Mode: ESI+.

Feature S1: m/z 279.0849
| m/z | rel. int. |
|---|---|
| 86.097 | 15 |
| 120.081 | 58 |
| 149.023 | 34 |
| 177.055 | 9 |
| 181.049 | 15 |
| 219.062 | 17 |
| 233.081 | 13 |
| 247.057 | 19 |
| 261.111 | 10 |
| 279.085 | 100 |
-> Low-mass fragments fit 120.081 C8H10N+, 86.097 C5H12N+. The spectrum may be mixed. Elutes at 5.4 min. CE 40.

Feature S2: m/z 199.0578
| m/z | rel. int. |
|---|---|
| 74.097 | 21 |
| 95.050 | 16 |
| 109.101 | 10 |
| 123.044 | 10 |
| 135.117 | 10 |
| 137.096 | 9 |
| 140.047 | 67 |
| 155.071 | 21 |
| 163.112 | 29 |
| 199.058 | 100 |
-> Tentative composition C7H12NaO5+. This spectrum alone may not be enough to confirm it. Elutes at 5.4 min. CE 40.

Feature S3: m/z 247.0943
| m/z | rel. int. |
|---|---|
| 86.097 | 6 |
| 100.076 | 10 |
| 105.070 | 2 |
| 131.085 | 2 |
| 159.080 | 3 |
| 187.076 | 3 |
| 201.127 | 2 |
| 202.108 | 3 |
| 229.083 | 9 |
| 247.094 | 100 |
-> Losses from the precursor: H2O to 229.083. Low-mass fragments fit 131.085 C10H11+, 105.070 C8H9+, 100.076 C5H10NO+, 86.097 C5H12N+. Elutes at 5.4 min. CE 40.

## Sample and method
Organism: Triticum aestivum
Instrument: Thermo Q Exactive HF-X Orbitrap
Run details: extract: 80% methanol; strain: Zhengmai 7698; material: grain; method: positive polarity, C18; chromatography: Reversed phase; Thermo Hypersil GOLD C18 (100 x 2.1mm, 1.9um); sample source: wheat grains
Dataset: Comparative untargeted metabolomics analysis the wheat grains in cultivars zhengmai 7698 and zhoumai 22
